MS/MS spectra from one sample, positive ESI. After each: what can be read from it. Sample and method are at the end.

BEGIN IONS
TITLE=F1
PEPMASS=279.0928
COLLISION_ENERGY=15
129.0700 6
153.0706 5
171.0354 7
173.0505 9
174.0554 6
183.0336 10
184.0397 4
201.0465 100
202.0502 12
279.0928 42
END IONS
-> Precursor loses C6H6 to 201.0465. Tentatively Triphenylphosphine oxide, O=P(c1ccccc1)(c1ccccc1)c1ccccc1 (C18H15OP, [M+H]+). Likely class: Benzene and substituted derivatives. This scan alone may not settle the call. tR 3 s.
Candidates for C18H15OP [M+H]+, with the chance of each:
0.69 Triphenylphosphine oxide, O=P(c1ccccc1)(c1ccccc1)c1ccccc1
0.31 something else

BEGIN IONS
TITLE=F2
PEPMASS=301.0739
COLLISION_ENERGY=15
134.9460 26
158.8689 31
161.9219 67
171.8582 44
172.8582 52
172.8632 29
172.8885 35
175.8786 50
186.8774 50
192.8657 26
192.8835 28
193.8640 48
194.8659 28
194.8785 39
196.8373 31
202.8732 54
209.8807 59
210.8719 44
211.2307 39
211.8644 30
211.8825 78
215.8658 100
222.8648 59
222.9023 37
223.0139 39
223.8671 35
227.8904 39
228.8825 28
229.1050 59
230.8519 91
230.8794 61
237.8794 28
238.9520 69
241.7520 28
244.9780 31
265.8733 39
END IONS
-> Composition C18H15NaOP+; not identified further. This ion alone may not settle the call. Much of the strong signal is not assigned to this ion. tR 9 s.

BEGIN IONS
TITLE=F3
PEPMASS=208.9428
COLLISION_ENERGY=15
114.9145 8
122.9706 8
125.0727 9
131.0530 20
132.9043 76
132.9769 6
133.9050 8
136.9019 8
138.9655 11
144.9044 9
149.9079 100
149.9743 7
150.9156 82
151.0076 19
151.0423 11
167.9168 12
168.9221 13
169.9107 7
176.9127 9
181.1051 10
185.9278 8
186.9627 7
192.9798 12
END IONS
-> Reads as inorganic or metal-containing ion. tR 16 s.

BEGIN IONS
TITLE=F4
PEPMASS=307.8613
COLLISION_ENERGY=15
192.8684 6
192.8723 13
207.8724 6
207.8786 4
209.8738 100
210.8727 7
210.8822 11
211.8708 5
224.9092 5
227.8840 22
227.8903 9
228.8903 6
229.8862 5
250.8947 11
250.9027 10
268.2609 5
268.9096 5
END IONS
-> Reads as inorganic or metal-containing ion. tR 17 s.

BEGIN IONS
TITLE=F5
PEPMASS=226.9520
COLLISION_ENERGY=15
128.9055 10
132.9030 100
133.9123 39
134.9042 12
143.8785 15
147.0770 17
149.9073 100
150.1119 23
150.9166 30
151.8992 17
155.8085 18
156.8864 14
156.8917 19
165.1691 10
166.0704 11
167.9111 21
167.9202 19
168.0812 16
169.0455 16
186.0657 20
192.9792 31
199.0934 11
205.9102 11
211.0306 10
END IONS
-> No annotation. tR 25 s.

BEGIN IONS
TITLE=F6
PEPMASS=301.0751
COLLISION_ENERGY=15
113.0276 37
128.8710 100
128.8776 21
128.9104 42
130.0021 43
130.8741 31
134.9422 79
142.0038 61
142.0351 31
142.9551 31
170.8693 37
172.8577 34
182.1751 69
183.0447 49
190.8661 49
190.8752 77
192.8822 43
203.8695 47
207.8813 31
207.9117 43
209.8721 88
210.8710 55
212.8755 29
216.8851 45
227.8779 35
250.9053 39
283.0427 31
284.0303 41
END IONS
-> Tentative composition C18H15NaOP+. This ion alone may not settle the call. Much of the strong signal is not assigned to this ion. tR 32 s.

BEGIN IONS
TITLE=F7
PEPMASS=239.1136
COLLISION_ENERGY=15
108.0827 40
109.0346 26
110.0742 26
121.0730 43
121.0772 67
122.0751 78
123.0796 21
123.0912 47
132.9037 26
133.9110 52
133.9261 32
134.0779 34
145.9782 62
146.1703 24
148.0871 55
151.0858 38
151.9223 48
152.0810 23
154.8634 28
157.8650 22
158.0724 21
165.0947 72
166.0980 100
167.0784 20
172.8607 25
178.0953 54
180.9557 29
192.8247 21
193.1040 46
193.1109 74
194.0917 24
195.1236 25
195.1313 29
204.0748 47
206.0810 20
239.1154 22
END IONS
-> By mass alone: 148.0871 C8H10N3+, 123.0912 C7H11N2+. tR 35 s.

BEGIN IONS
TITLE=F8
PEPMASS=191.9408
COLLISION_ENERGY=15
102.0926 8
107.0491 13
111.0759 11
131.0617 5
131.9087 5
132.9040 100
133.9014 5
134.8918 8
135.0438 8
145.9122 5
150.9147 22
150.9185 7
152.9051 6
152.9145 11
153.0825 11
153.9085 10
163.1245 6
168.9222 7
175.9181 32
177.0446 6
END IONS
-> Reads as inorganic or metal-containing ion. tR 36 s.

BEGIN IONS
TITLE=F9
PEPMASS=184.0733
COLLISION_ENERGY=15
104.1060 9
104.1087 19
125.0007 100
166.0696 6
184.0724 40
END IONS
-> Precursor loses C3H9N to 125.0007, HPO3 to 104.1087. Tentative composition C5H15NO4P+. tR 44 s.

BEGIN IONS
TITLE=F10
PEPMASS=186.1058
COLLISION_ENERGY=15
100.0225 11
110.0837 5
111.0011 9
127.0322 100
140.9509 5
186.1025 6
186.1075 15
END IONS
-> Precursor loses C3H9N to 127.0322. Tentative formulas, best first: C8H16N3S+ 0.43. tR 63 s.

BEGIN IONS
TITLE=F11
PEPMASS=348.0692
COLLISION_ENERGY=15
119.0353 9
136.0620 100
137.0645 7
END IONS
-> Likely adenosine 5'-monophosphate, Nc1ncnc2c1ncn2C1OC(COP(=O)(O)O)C(O)C1O or a close isomer (C10H14N5O7P, [M+H]+). tR 64 s.
Candidates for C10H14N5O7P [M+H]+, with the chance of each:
0.29 adenosine 5'-monophosphate, Nc1ncnc2c1ncn2C1OC(COP(=O)(O)O)C(O)C1O
0.05 3'-AMP, Nc1ncnc2c1ncn2C1OC(CO)C(OP(=O)(O)O)C1O
0.04 2'-Adenylic acid, Nc1ncnc2c1ncn2C1OC(CO)C(O)C1OP(=O)(O)O
0.62 something else

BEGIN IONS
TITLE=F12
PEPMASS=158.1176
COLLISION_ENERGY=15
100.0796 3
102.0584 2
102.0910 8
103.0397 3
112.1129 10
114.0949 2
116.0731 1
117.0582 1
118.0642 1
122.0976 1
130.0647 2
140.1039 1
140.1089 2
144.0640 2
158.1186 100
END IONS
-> Precursor loses H2O to 140.1089, 2 H2O to 122.0976, CH2O2 to 112.1129. Composition C8H16NO2+; not identified further. This scan alone may not settle the call. tR 66 s.

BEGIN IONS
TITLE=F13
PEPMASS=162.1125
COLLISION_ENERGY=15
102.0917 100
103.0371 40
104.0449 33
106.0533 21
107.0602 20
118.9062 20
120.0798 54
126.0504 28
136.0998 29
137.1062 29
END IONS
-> Precursor loses C2H4O2 to 102.0917. Composition C7H16NO3+; not identified further. This scan alone may not settle the call. Much of the strong signal is not assigned to this ion. tR 67 s.

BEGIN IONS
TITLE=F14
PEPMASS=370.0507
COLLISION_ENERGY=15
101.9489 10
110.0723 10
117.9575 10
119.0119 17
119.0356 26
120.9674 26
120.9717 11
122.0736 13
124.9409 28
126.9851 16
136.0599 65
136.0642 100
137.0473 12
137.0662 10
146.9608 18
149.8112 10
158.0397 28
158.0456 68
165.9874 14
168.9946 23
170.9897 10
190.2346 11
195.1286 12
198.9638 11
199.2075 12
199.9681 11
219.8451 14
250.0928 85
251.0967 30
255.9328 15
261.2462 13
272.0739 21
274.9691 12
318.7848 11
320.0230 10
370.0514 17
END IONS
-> Assigned ions: 250.0928 C8H13N5NaO3+, 165.9874 CH6NNaO5P+. Tentative composition C10H14N5NaO7P+. tR 68 s.

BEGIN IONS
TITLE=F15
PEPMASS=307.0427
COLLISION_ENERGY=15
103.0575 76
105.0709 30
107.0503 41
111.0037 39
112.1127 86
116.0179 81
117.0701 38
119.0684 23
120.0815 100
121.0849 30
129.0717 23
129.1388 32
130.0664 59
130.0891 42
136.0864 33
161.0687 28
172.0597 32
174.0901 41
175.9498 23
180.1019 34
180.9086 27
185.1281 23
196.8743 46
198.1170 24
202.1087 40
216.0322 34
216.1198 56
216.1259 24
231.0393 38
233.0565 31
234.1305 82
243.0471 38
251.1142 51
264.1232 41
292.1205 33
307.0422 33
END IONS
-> By mass alone: 105.0709 C8H9+. tR 70 s.

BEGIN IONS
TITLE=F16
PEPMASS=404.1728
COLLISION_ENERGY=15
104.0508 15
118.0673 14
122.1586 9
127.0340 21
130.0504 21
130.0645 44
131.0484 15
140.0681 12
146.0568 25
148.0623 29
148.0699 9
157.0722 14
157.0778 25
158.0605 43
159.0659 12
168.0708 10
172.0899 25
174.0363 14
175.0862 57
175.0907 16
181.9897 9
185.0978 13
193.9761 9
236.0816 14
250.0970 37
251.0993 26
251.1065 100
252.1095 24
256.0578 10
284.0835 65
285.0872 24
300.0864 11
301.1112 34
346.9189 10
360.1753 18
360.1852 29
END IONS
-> Precursor loses CO2 to 360.1852. By mass alone: 130.0504 C5H8NO3+. tR 79 s.

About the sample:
Acquired on: Waters SYNAPT G2-S
